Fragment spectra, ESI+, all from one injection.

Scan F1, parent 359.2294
>50% at m/z 173.1291 [C8H17N2O2+].
20-50% at m/z 162.0765 [C6H12NO4+]; 144.0652 [C6H10NO3+]; 128.1078 [C7H14NO+]; 86.0976 [C5H12N+].
5-20% at m/z 199.1812 [C11H23N2O+]; 169.0985 [C8H13N2O2+]; 141.1016; 133.0615 [C4H9N2O3+]; 129.1021; 101.0718 [C4H9N2O+]; 84.0450 [C4H6NO+]; 72.0825; 70.0669.
-> Best ion formula, uncertain: C16H31N4O5+. Eluted at 0.9 min.

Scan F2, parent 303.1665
>50% at m/z 199.1080 [C9H15N2O3+]; 186.1240 [C8H16N3O2+]; 141.1025 [C7H13N2O+]; 127.0869 [C6H11N2O+].
20-50% at m/z 269.1133; 169.0974 [C8H13N2O2+]; 152.0709 [C8H10NO2+]; 72.0824.
5-20% at m/z 171.1130 [C8H15N2O2+]; 159.1127 [C7H15N2O2+]; 124.0760 [C7H10NO+]; 110.0242 [C5H4NO2+]; 99.0926 [C5H11N2+]; 98.0245 [C4H4NO2+].
-> [M+H]+ of C12H22N4O5; a weak lead is Asn-Val-Ala, CC(NC(=O)C(NC(=O)C(N)CC(N)=O)C(C)C)C(=O)O or something close to it. Eluted at 0.5 min.
Structure candidates for C12H22N4O5 [M+H]+, most likely first: Asn-Val-Ala, CC(NC(=O)C(NC(=O)C(N)CC(N)=O)C(C)C)C(=O)O: 0.32; not listed: 0.68

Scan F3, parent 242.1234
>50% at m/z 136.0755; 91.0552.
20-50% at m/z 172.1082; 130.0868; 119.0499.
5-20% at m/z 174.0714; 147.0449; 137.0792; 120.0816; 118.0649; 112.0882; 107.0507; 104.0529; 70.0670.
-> Tentative formulas, best first: C8H20NO7+ (44% of fragment height). By mass alone: 172.1082 C7H14N3O2+, 91.0552 C7H7+. Commonly read as 91.0552 (benzyl or tropylium), though other structures fit. Eluted at 1.0 min.

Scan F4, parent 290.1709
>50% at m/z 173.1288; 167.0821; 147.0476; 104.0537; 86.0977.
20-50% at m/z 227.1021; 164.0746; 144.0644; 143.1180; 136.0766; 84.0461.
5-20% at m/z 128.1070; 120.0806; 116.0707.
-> By mass alone: 116.0707 C5H10NO2+, 86.0977 C5H12N+. Commonly read as 86.0977 (leucine or isoleucine immonium), though other structures fit. Eluted at 1.1 min.

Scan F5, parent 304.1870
>50% at m/z 159.0917 [C10H11N2+]; 143.1180 [C7H15N2O+].
20-50% at m/z 134.0813 [C5H12NO3+]; 132.0810 [C9H10N+]; 130.0649 [C9H8N+]; 116.0710 [C5H10NO2+]; 72.0828.
5-20% at m/z 170.0599; 144.1009; 144.0703; 142.0663 [C10H8N+]; 129.1028; 120.0822; 86.0980.
-> Best ion formula, uncertain: C13H26N3O5+. Eluted at 0.7 min.

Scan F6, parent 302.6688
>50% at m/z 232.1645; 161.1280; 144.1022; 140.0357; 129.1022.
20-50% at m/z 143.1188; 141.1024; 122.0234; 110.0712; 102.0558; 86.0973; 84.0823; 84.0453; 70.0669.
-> By mass alone: 102.0558 C4H8NO2+, 86.0973 C5H12N+, 84.0453 C4H6NO+. Commonly read as 86.0973 (leucine or isoleucine immonium), 84.0453 (glutamate or glutamine fragment), though other structures fit. Eluted at 0.4 min.

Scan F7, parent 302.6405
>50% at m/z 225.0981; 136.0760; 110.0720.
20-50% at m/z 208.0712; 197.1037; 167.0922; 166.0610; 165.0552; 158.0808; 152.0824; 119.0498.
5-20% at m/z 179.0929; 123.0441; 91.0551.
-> By mass alone: 91.0551 C7H7+. Commonly read as 91.0551 (benzyl or tropylium), though other structures fit. Eluted at 0.6 min.

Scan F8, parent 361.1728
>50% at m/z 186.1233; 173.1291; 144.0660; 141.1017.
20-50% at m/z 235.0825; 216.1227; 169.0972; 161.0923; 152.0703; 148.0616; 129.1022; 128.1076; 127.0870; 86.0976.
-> By mass alone: 161.0923 C6H13N2O3+, 144.0660 C6H10NO3+, 86.0976 C5H12N+. Commonly read as 86.0976 (leucine or isoleucine immonium), though other structures fit. Eluted at 0.6 min.

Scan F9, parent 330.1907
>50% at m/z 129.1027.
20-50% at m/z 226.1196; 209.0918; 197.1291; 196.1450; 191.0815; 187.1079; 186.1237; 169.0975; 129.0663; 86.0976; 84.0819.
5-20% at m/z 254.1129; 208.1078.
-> By mass alone: 129.0663 C5H9N2O2+, 86.0976 C5H12N+, 84.0819 C5H10N+. Commonly read as 86.0976 (leucine or isoleucine immonium), 84.0819 (lysine or pipecolate immonium), though other structures fit. Eluted at 1.0 min.

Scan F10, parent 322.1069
>50% at m/z 176.0373 [C6H10NO3S+]; 144.0116 [C5H6NO2S+]; 142.0322 [C6H8NOS+]; 130.0501 [C5H8NO3+]; 116.0168 [C4H6NOS+]; 84.0457 [C4H6NO+]; 76.0229.
20-50% at m/z 233.0591 [C8H13N2O4S+ (C3H7NO2 lost)]; 193.0646 [C6H13N2O3S+]; 187.0534 [C7H11N2O2S+]; 90.0560 [C3H8NO2+].
5-20% at m/z 170.0267 [C7H8NO2S+]; 132.1024 [C6H14NO2+]; 86.0973 [C5H12N+].
-> [M+H]+ of C11H19N3O6S; a weak lead is COC(=O)CNC(=O)C(CS)NC(=O)CCC(N)C(=O)O or something close to it. Eluted at 0.4 min.
Structure candidates for C11H19N3O6S [M+H]+, most likely first: COC(=O)CNC(=O)C(CS)NC(=O)CCC(N)C(=O)O: 0.56; not listed: 0.44

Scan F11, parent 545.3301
>50% at m/z 299.2079 [C14H27N4O3+]; 200.1396 [C9H18N3O2+]; 129.1024.
20-50% at m/z 545.3292 [C24H45N6O8+ precursor]; 281.1976; 256.1657 [C12H22N3O3+]; 199.1444 [C10H19N2O2+]; 171.1499 [C9H19N2O+].
5-20% at m/z 398.2764; 355.2345; 324.1891 [C11H26N5O6+]; 300.2116; 247.1292 [C10H19N2O5+]; 183.1494 [C10H19N2O+].
-> Best ion formula, uncertain: C24H45N6O8+. Eluted at 0.8 min.
Structure candidates for C24H44N6O8 [M+H]+, most likely first: CCC(C)C(NC(=O)C(C)NC(=O)C(CCCCN)NC(=O)C(NC(=O)C(N)CC(=O)O)C(C)C)C(=O)O: 0.08; CCC(C)C(NC(=O)C(CC(=O)O)NC(=O)C(NC(=O)C(C)NC(=O)C(N)CCCCN)C(C)C)C(=O)O (in silico): 0.05; not listed: 0.87

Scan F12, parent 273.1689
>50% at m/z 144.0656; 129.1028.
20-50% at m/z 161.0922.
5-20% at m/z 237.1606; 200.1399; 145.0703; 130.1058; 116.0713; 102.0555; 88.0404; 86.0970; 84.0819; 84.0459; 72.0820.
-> By mass alone: 86.0970 C5H12N+, 84.0819 C5H10N+, 72.0820 C4H10N+. Commonly read as 84.0819 (lysine or pipecolate immonium), though other structures fit. Eluted at 0.9 min.

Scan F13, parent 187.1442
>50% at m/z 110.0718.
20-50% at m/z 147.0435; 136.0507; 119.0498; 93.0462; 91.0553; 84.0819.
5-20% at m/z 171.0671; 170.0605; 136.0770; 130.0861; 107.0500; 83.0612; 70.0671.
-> Best ion formula, uncertain: C9H19N2O2+. Eluted at 0.5 min.

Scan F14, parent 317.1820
>50% at m/z 200.1398 [C9H18N3O2+]; 173.1290 [C8H17N2O2+]; 155.1193 [C8H15N2O+]; 86.0976 [C5H12N+].
20-50% at m/z 213.1233 [C10H17N2O3+]; 186.1222; 183.1125 [C9H15N2O2+]; 159.0755; 144.1032 [C7H14NO2+]; 141.1020 [C7H13N2O+]; 129.1024; 110.0718 [C5H8N3+]; 84.0812 [C5H10N+].
5-20% at m/z 112.0878 [C5H10N3+].
-> Best ion formula, uncertain: C13H25N4O5+. The call may need more than this one scan. Eluted at 1.0 min.

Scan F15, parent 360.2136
>50% at m/z 185.1649 [C10H21N2O+]; 129.1028; 86.0976 [C5H12N+].
20-50% at m/z 247.1292 [C10H19N2O5+]; 148.0606 [C5H10NO4+]; 143.1184 [C7H15N2O+]; 84.0820 [C5H10N+].
5-20% at m/z 183.1507 [C10H19N2O+]; 171.1135 [C8H15N2O2+]; 131.0825 [C5H11N2O2+]; 130.0507 [C5H8NO3+]; 120.0665; 87.1009; 72.0820 [C4H10N+].
-> [M+H]+ of C16H29N3O6; a weak lead is Leu-Val-Glu, CC(C)CC(N)C(=O)NC(C(=O)NC(CCC(=O)O)C(=O)O)C(C)C or something close to it. Likely class: Polypeptides. Eluted at 0.7 min.
Structure candidates for C16H29N3O6 [M+H]+, most likely first: Val-Ile-Glu, CCC(C)C(NC(=O)C(N)C(C)C)C(=O)NC(CCC(=O)O)C(=O)O: 0.06; Leu-Val-Glu, CC(C)CC(N)C(=O)NC(C(=O)NC(CCC(=O)O)C(=O)O)C(C)C: 0.04; Ile-Val-Glu, CCC(C)C(N)C(=O)NC(C(=O)NC(CCC(=O)O)C(=O)O)C(C)C: 0.04; not listed: 0.86

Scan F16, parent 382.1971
>50% at m/z 136.0757.
20-50% at m/z 220.1187 [C9H18NO5+]; 202.1069.
5-20% at m/z 252.0729 [C9H13N2NaO5+•]; 235.1443 [C13H19N2O2+]; 203.1401 [C9H19N2O3+]; 184.0968 [C9H14NO3+]; 137.0803; 124.0766 [C7H10NO+]; 120.0810; 119.0498 [C8H7O+]; 90.0563.
<5% at m/z 301.1205; 116.0354 [C4H6NO3+].
-> Best ion formula, uncertain: C16H29N3NaO6+. Another ion of the same compound would help confirm this. Eluted at 0.7 min.

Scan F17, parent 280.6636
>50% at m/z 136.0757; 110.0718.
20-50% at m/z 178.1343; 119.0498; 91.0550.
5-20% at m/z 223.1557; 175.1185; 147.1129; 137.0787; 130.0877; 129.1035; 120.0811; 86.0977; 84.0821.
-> No annotation. Eluted at 0.5 min.

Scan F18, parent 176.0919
>50% at m/z 84.0454 [C4H6NO+ (C3H8O3 lost)].
5-20% at m/z 158.0813 [C7H12NO3+ (H2O lost)]; 111.0082; 102.0566; 85.0296 [C4H5O2+ (C3H9NO2 lost)]; 84.0819 [C5H10N+ (C2H4O4 lost)]; 70.0653 [C4H8N+]; 68.9996.
<5% at m/z 139.0011; 120.0807; 110.0699; 104.0702; 85.0505; 72.0821.
-> [M+H]+ of C7H13NO4; best candidate, uncertain: Poly(gamma-ethyl L-glutamate), CCOC(=O)CCC(N)C(=O)O. Likely class: Carboxylic acids and derivatives. Eluted at 0.4 min.
Structure candidates for C7H13NO4 [M+H]+, most likely first: Poly(gamma-ethyl L-glutamate), CCOC(=O)CCC(N)C(=O)O: 0.65; 4-amino-5-ethoxy-5-oxopentanoic acid, CCOC(=O)C(N)CCC(=O)O: 0.05; not listed: 0.30

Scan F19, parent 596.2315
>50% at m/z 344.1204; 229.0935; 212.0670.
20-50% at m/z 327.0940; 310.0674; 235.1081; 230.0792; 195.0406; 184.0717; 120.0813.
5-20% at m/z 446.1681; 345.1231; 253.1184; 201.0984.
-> Tentative formulas, best first: C23H38N3O15+ (92% of fragment height). The first would be C23H37N3O15 as [M+H]+. If C23H38N3O15+: fragment formulas: 446.1681 C19H28NO11+, 344.1204 C11H22NO11+, 327.0940 C11H19O11+, 310.0674 C12H12N3O7+, 253.1184 C12H17N2O4+, 235.1081 C12H15N2O3+, 229.0935 C7H17O8+, 212.0670 C8H10N3O4+, 195.0406 C8H7N2O4+, 184.0717 C7H10N3O3+. Eluted at 0.8 min.

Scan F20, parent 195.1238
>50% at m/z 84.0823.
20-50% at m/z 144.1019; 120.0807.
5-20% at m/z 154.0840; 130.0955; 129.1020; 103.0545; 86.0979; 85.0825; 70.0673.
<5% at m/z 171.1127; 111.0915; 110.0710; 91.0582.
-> No annotation. Eluted at 0.4 min.

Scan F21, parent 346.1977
>50% at m/z 171.1495 [C9H19N2O+]; 148.0607 [C5H10NO4+]; 72.0824.
5-20% at m/z 247.1295 [C10H19N2O5+ (C5H9NO lost)]; 199.1444 [C10H19N2O2+]; 172.1525; 102.0556 [C4H8NO2+]; 88.0404 [C3H6NO2+].
<5% at m/z 201.1218; 169.0965; 149.0631; 143.1535; 100.0773; 73.0860.
-> [M+H]+ of C15H27N3O6; a weak lead is Val-Val-Glu, CC(C)C(N)C(=O)NC(C(=O)NC(CCC(=O)O)C(=O)O)C(C)C or something close to it. Eluted at 1.0 min.
Structure candidates for C15H27N3O6 [M+H]+, most likely first: Val-Val-Glu, CC(C)C(N)C(=O)NC(C(=O)NC(CCC(=O)O)C(=O)O)C(C)C: 0.63; not listed: 0.37

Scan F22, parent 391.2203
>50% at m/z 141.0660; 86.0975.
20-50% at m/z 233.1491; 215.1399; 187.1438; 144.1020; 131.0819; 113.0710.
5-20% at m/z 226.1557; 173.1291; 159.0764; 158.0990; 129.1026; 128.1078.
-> Tentative formulas, best first: C16H31N4O7+ (92% of fragment height). By mass alone: 159.0764 C6H11N2O3+, 141.0660 C6H9N2O2+, 131.0819 C5H11N2O2+, 128.1078 C7H14NO+, 113.0710 C5H9N2O+, 86.0975 C5H12N+. Commonly read as 86.0975 (leucine or isoleucine immonium), though other structures fit. Eluted at 0.7 min.

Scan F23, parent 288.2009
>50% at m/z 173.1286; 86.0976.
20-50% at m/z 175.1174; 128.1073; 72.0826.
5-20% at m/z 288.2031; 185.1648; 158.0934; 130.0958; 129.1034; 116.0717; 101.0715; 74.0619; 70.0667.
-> By mass alone: 116.0717 C5H10NO2+, 86.0976 C5H12N+. Commonly read as 86.0976 (leucine or isoleucine immonium), though other structures fit. Eluted at 0.5 min.

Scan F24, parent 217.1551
>50% at m/z 120.0817; 86.0975 [C5H12N+].
20-50% at m/z 84.0820 [C5H10N+].
5-20% at m/z 144.1008; 136.0749; 132.0819 [C9H10N+ (CH11NO3 lost)]; 110.0699; 104.0739; 103.0554 [C8H7+]; 91.0544 [C7H7+]; 84.0463; 69.0710 [C5H9+].
<5% at m/z 121.0824; 119.0470.
-> Best ion formula, uncertain: C10H21N2O3+. Eluted at 1.1 min.

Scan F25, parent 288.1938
>50% at m/z 86.0978.
20-50% at m/z 185.1651 [C10H21N2O+]; 175.1119 [C12H15O+]; 173.1283 [C8H17N2O2+]; 128.1069 [C7H14NO+]; 72.0829.
5-20% at m/z 201.1228; 129.1027; 110.0711 [C5H8N3+]; 101.0707 [C4H9N2O+]; 87.1015; 84.0828; 84.0457 [C4H6NO+]; 70.0663 [C4H8N+].
-> Ion C13H26N3O4+, likely [M+H]+ of C13H25N3O4; structure open. Eluted at 0.6 min.

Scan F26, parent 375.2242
>50% at m/z 186.1240 [C8H16N3O2+]; 141.1024 [C7H13N2O+]; 129.1033.
20-50% at m/z 373.2583; 197.1285 [C10H17N2O2+]; 169.0984 [C8H13N2O2+]; 162.0773 [C6H12NO4+]; 147.0771 [C5H11N2O3+]; 144.0651 [C6H10NO3+]; 133.0609 [C4H9N2O3+]; 130.0502 [C5H8NO3+]; 110.0717 [C5H8N3+]; 86.0985; 72.0819 [C4H10N+].
-> Best ion formula, uncertain: C16H31N4O6+. Eluted at 0.8 min.

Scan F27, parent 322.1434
>50% at m/z 143.0818 [C6H11N2O2+].
20-50% at m/z 191.0851 [C7H15N2O2S+].
5-20% at m/z 144.0839; 104.0535 [C4H10NS+]; 98.0605 [C5H8NO+]; 87.0563 [C3H7N2O+].
<5% at m/z 235.1108; 187.1073; 171.0758; 164.0729; 146.0643 [C6H12NOS+]; 129.1018; 126.0549; 70.0669.
-> Best ion formula, uncertain: C12H24N3O5S+. Eluted at 1.0 min.

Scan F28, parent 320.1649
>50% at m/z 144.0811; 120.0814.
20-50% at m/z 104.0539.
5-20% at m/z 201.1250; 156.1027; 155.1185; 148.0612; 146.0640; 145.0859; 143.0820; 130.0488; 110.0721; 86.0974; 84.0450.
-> Tentative formulas, best first: C13H26N3O4S+ (93% of fragment height). By mass alone: 156.1027 C8H14NO2+, 144.0811 C10H10N+, 143.0820 C6H11N2O2+, 86.0974 C5H12N+, 84.0450 C4H6NO+. Eluted at 1.1 min.

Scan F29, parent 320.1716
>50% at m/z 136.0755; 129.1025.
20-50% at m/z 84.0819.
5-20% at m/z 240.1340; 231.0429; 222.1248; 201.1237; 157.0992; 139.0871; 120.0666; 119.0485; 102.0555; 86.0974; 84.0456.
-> By mass alone: 102.0555 C4H8NO2+, 86.0974 C5H12N+, 84.0819 C5H10N+, 84.0456 C4H6NO+. Commonly read as 84.0819 (lysine or pipecolate immonium), 84.0456 (glutamate or glutamine fragment), though other structures fit. Eluted at 0.7 min.

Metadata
Source given for the study: food metagenome
MS platform: maXis
Study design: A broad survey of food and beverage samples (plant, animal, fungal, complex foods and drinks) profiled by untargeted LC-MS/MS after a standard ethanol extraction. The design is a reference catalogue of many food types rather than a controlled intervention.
Material: Kiwi_fruit_raw
Extract: ethanol-water (19:1)
Method: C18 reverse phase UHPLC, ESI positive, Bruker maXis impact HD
Setting: solid material, frozen
Food category: food_source_plant
Study: GFOP - Food - Beverage - Data set 1
Repository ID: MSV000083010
